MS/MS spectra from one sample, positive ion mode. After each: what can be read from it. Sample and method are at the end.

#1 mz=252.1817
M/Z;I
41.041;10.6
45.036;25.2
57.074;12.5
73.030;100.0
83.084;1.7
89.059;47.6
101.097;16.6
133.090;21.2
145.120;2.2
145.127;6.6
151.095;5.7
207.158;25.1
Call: Best ion formula, uncertain: C11H26NO5+. This ion alone may not settle the call. Much of the strong signal is not assigned to this ion. Observed at 10.0 min.

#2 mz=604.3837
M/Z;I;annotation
133.099;20.2;
159.116;12.3;C12H15+
163.075;14.9;C10H11O2+
177.127;60.9;C12H17O+
186.074;10.6;
204.082;13.9;C15H10N+
207.104;86.4;
263.165;100.0;C16H23O3+
293.222;11.3;
383.372;91.0;
411.372;18.4;
475.214;35.1;
475.236;16.9;C26H35O8+ loss of C8H19N
531.285;10.5;
Call: Best ion formula, uncertain: C34H54NO8+. Observed at 10.0 min.

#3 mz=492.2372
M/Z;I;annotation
105.069;15.3;C8H9+
107.051;33.5;
121.064;12.1;C8H9O+
133.066;35.2;C9H9O+
145.064;20.2;C10H9O+
147.082;15.6;
159.080;11.5;C11H11O+
163.075;56.6;C10H11O2+
189.092;19.4;C12H13O2+
293.124;8.1;
307.140;7.8;
325.143;13.2;C20H21O4+ loss of C9H13NO2
475.302;11.4;
492.235;100.0;C29H34NO6+ precursor
Call: Likely formula C29H30O6 ([M+NH4]+, ion C29H34NO6+). Observed at 10.0 min.
Structure candidates for C29H30O6 [M+NH4]+, most likely first: 0.09 c1ccc(OCC2CO2)c(Cc2cccc(Cc3ccccc3OCC3CO3)c2OCC2CO2)c1; 0.06 CC(c1ccc(OCC2CO2)cc1)(c1ccc(OCC2CO2)cc1)c1ccc(OCC2CO2)cc1; 0.04 c1cc(OCC2CO2)ccc1Cc1ccc(Cc2ccc(OCC3CO3)cc2)c(OCC2CO2)c1; 0.81 none of these

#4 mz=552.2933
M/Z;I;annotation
107.047;82.6;
133.064;79.0;C9H9O+
145.063;55.3;
147.078;57.8;
163.075;100.0;C10H11O2+
177.090;25.8;C11H13O2+
181.088;41.5;
251.104;23.1;C17H15O2+
267.152;26.5;
269.116;23.9;C17H17O3+
289.111;24.8;
343.162;33.0;
517.255;29.5;C32H37O6+ loss of H2O + NH3
552.291;61.0;C32H42NO7+ precursor
Call: Best ion formula, uncertain: C32H42NO7+. Observed at 10.0 min.

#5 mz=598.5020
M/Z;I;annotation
95.085;10.9;C7H11+
149.131;9.3;C11H17+
299.248;7.8;
309.241;27.1;C19H33O3+
311.258;83.1;C19H35O3+
327.252;30.7;C19H35O4+
545.444;43.4;
545.466;18.6;
562.512;13.7;
563.467;100.0;C35H63O5+ loss of H2O + NH3
580.507;20.4;
580.535;19.3;
580.563;7.7;
581.473;8.5;C35H65O6+ loss of NH3
Call: Likely formula C35H64O6 ([M+NH4]+, ion C35H68NO6+). Likely class: Glycerolipids. Observed at 10.0 min.

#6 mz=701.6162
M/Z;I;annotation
105.070;2.5;
117.070;1.7;
131.086;2.4;
145.100;1.2;
355.299;6.6;C25H39O+
367.297;3.2;
384.326;49.8;C26H42NO+
401.353;39.8;C26H45N2O+
665.595;100.0;C44H77N2O2+ loss of 2 H2O
666.600;2.9;
683.608;22.3;C44H79N2O3+ loss of H2O
701.617;33.4;C44H81N2O4+ precursor
Call: [M+H]+ of C44H80N2O4; a weak lead is CCCCCCC(O)CCCCCCCCCCC(=O)NCc1cccc(CNC(=O)CCCCCCCCCCC(O)CCCCCC)c1 or something close to it. Observed at 10.0 min.
Structure candidates for C44H80N2O4 [M+H]+, most likely first: 0.55 CCCCCCC(O)CCCCCCCCCCC(=O)NCc1cccc(CNC(=O)CCCCCCCCCCC(O)CCCCCC)c1; 0.05 CCCCCCC(O)CCCCCCCCCCC(=O)NCc1ccc(CNC(=O)CCCCCCCCCCC(O)CCCCCC)cc1; 0.40 none of these

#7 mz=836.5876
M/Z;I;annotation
355.300;8.3;C25H39O+
375.254;8.5;C23H35O4+
384.324;65.2;C26H42NO+
401.359;17.3;C24H49O4+
427.282;9.4;C27H39O4+
453.331;9.3;
527.377;9.1;
631.428;7.4;
665.596;17.7;
765.542;7.3;
783.542;11.4;C47H75O9+ loss of 2 H2O + NH3
801.550;35.9;C47H77O10+ loss of H2O + NH3
819.558;100.0;C47H79O11+ loss of NH3
836.595;48.5;C47H82NO11+ precursor
Call: Best ion formula, uncertain: C47H82NO11+. This scan alone may not settle the call. Observed at 10.0 min.

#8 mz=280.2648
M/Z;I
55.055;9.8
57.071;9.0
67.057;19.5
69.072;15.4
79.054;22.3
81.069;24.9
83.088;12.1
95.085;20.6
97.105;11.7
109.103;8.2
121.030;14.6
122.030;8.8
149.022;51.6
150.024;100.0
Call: Best ion formula, uncertain: C18H34NO+. This scan alone may not settle the call. Much of the strong signal is not assigned to this ion. Observed at 10.0 min.

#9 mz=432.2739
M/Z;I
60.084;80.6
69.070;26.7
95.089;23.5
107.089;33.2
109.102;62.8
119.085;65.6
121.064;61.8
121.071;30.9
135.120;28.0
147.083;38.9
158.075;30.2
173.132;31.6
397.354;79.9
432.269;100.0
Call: By mass alone: 109.102 C8H13+, 69.070 C5H9+. Observed at 10.0 min.

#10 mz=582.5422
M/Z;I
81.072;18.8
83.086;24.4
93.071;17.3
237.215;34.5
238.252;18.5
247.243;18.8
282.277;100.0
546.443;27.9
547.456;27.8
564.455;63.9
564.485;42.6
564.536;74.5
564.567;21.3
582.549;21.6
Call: By mass alone: 93.071 C7H9+, 83.086 C6H11+. Observed at 10.0 min.

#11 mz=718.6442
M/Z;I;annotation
105.070;1.5;
117.070;1.0;
131.085;1.6;
355.301;5.5;C25H39O+
367.298;2.6;
384.326;45.4;C26H42NO+
401.353;37.4;C26H45N2O+
402.353;1.2;
665.596;100.0;C44H77N2O2+ loss of 2 H2O + NH3
666.603;2.1;
682.594;1.5;
683.608;22.6;C44H79N2O3+ loss of H2O + NH3
701.619;42.2;C44H81N2O4+ loss of NH3
702.617;2.5;
Call: Likely formula C44H80N2O4 ([M+NH4]+, ion C44H84N3O4+). Observed at 10.0 min.
Structure candidates for C44H80N2O4 [M+NH4]+, most likely first: 0.30 CCCCCCC(O)CCCCCCCCCCC(=O)NCc1cccc(CNC(=O)CCCCCCCCCCC(O)CCCCCC)c1; 0.08 CCCCCCC(O)CCCCCCCCCCC(=O)NCc1ccc(CNC(=O)CCCCCCCCCCC(O)CCCCCC)cc1; 0.62 none of these

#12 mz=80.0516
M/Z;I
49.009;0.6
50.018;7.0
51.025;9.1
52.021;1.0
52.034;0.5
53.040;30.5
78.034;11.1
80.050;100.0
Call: Composition C5H6N+; not identified further. Observed at 10.0 min.

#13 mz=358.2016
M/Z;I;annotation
46.068;45.2;
57.074;5.9;
80.051;100.0;C5H6N+
91.054;11.3;C7H7+
135.081;4.6;C9H11O+
Call: Best ion formula, uncertain: C21H28NO4+. Observed at 10.0 min.
Structure candidates for C21H27NO4 [M+H]+, most likely first: 0.11 CCCC(CC(=O)CC(=O)CCc1ccc(O)c(OC)c1)c1cc[nH]c1; 0.89 none of these

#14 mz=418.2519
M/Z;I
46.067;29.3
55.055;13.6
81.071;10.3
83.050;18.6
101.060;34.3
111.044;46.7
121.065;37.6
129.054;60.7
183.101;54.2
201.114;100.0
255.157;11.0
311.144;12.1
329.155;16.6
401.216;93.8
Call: By mass alone: 81.071 C6H9+, 55.055 C4H7+. Formula candidates: C23H36N3O2S+ (score 0.09, explains 80%). Observed at 10.0 min.

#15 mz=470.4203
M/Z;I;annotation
69.070;11.1;C5H9+
80.051;41.7;
87.043;11.4;C4H7O2+
109.102;22.1;C8H13+
121.061;9.8;
135.118;10.3;C10H15+
191.178;42.9;C14H23+
209.188;86.7;C14H25O+
227.200;45.2;C14H27O2+
327.202;20.1;
417.364;100.0;
435.386;13.9;C28H51O3+ loss of H2O + NH3
453.394;14.2;C28H53O4+ loss of NH3
453.427;19.0;
Call: Likely formula C28H52O4 ([M+NH4]+, ion C28H56NO4+). This scan alone may not settle the call. Observed at 10.0 min.

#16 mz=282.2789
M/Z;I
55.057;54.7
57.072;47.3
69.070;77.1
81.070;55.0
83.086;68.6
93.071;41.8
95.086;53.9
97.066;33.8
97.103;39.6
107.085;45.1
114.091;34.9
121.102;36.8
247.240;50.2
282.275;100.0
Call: Mass differences fit H2O + NH3 to 247.240. Formula candidates: C18H36NO+ (score 0.74, explains 80%). The first would be C18H35NO as [M+H]+. Assuming C18H36NO+: peaks explained: 247.240 C18H31+, 121.102 C9H13+, 114.091 C6H12NO+, 107.085 C8H11+, 97.066 C6H9O+, 95.086 C7H11+, 93.071 C7H9+, 83.086 C6H11+, 81.070 C6H9+, 69.070 C5H9+. Observed at 10.0 min.

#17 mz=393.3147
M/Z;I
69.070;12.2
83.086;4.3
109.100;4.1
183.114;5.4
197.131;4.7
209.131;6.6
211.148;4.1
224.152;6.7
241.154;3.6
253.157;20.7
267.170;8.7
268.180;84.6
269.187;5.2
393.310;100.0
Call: By mass alone: 83.086 C6H11+, 69.070 C5H9+. Observed at 10.0 min.

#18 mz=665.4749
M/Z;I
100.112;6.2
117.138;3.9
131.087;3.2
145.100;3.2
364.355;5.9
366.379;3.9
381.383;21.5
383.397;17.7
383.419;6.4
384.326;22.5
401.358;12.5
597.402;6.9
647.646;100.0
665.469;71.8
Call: Best ion formula, uncertain: C40H66NaO6+. This ion alone may not settle the call. Observed at 10.0 min.

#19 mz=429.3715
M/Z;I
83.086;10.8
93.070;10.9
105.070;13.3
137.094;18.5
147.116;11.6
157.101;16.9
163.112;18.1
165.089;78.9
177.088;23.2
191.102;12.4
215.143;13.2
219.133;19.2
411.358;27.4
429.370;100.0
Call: Composition C29H49O2+; not identified further. Observed at 10.0 min.

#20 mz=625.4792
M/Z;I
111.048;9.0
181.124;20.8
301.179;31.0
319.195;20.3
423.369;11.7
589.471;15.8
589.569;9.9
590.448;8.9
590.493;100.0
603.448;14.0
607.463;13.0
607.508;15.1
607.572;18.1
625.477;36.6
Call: Best ion formula, uncertain: C40H65O5+. This scan alone may not settle the call. Much of the strong signal is not assigned to this ion. Observed at 10.0 min.

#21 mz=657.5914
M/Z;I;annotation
105.070;9.1;C8H9+
117.070;1.5;
122.096;1.8;
131.086;2.5;
355.299;5.8;
358.311;62.3;C24H40NO+
367.299;1.8;
375.338;25.5;C24H43N2O+
384.327;44.0;C26H42NO+
401.353;29.8;C26H45N2O+
639.578;100.0;C42H75N2O2+ loss of H2O
657.591;23.7;C42H77N2O3+ precursor
Call: Likely formula C42H76N2O3 ([M+H]+, ion C42H77N2O3+). Likely class: Fatty Acyls. Observed at 10.1 min.

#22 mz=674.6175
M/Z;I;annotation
105.071;5.3;C8H9+
131.086;1.5;
355.299;4.2;C25H39O+
358.310;47.9;
367.301;1.8;
375.335;16.0;C24H43N2O+
384.326;40.1;
401.352;23.3;C26H45N2O+
639.580;100.0;C42H75N2O2+ loss of H2O + NH3
640.585;2.2;
657.589;33.6;C42H77N2O3+ loss of NH3
Call: Best ion formula, uncertain: C42H80N3O3+. This ion alone may not settle the call. Observed at 10.1 min.

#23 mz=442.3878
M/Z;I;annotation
57.073;44.1;
59.051;14.4;
71.087;59.0;
81.072;21.1;
85.102;41.9;C6H13+
109.065;34.2;C7H9O+
127.076;13.2;C7H11O2+
127.148;31.6;C9H19+
155.072;100.0;C8H11O3+
230.243;7.1;
281.217;45.0;
295.307;8.1;
425.305;9.7;
425.365;24.1;C26H49O4+ loss of NH3
Call: Best ion formula, uncertain: C26H52NO4+. This ion alone may not settle the call. Observed at 10.1 min.

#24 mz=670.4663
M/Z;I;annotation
105.071;50.4;C8H9+
339.290;8.4;C21H39O3+
381.382;8.6;
413.331;7.5;
533.388;12.0;
617.514;15.0;
634.580;14.4;
635.423;6.4;
635.519;7.2;
635.537;4.2;
652.561;10.3;
652.591;11.2;
653.439;100.0;C40H61O7+ loss of NH3
670.468;8.7;C40H64NO7+ precursor
Call: Best ion formula, uncertain: C40H64NO7+. This scan alone may not settle the call. Observed at 10.1 min.
Structure candidates for C40H60O7 [M+NH4]+, most likely first: 0.24 CCCCCCCCCCCCCCCCCC(=O)OCC(O)C1OC(c2ccc(C)cc2)OC2COC(c3ccc(C)cc3)OC21; 0.76 none of these

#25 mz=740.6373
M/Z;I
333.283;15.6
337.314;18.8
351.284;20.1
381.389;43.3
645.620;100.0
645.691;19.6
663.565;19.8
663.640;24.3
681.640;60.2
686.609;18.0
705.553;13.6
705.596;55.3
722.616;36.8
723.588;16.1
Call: Mass differences fit H2O + NH3 to 705.596, 3 H2O to 686.609. Observed at 10.1 min.

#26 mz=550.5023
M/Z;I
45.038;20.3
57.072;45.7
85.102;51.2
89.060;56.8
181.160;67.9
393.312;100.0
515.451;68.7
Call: By mass alone: 89.060 C4H9O2+, 85.102 C6H13+. Often a marker: 89.060 (polyethylene glycol unit); isomers are possible. Formula candidates: C38H64NO+ (score 0.09, explains 64%). Observed at 10.1 min.

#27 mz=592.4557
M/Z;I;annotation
83.087;45.3;
121.101;12.1;C9H13+
145.098;13.9;
149.132;14.1;C11H17+
201.165;16.4;C15H21+
255.211;50.7;C19H27+
277.220;16.4;
295.221;15.0;
334.246;50.1;
352.250;16.5;C20H34NO4+
395.365;100.0;C29H47+ loss of C6H15NO6
557.502;20.8;
574.438;44.7;
574.467;13.2;
Call: Best ion formula, uncertain: C35H62NO6+. Likely class: Steroids and steroid derivatives. Observed at 10.1 min.
Structure candidates for C35H58O6 [M+NH4]+, most likely first: 0.25 Stigmasterol glucoside, CCC(C=CC(C)C1CCC2C3CC=C4CC(OC5OC(CO)C(O)C(O)C5O)CCC4(C)C3CCC12C)C(C)C; 0.05 alpha-Spinasterol glucoside, CCC(C=CC(C)C1CCC2C3=CCC4CC(OC5OC(CO)C(O)C(O)C5O)CCC4(C)C3CCC21C)C(C)C; 0.70 none of these

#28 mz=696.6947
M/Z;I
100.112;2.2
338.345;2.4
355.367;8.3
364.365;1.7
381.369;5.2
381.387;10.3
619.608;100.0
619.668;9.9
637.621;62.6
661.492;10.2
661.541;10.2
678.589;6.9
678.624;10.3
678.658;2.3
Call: Reads as inorganic or metal-containing ion. Observed at 10.1 min.

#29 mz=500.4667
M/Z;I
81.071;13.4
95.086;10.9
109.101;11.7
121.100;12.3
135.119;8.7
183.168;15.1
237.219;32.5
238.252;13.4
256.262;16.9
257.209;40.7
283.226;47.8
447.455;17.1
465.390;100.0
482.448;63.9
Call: Composition C30H62NO4+; not identified further. This scan alone may not settle the call. Much of the strong signal is not assigned to this ion. Observed at 10.1 min.

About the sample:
Source given for the study: unidentified soil organisms
Instrument: TripleTOF 5600
Method: positive mode, TripleTOF 5600
Material: soil
Project: Nitrogen deposition soil samples
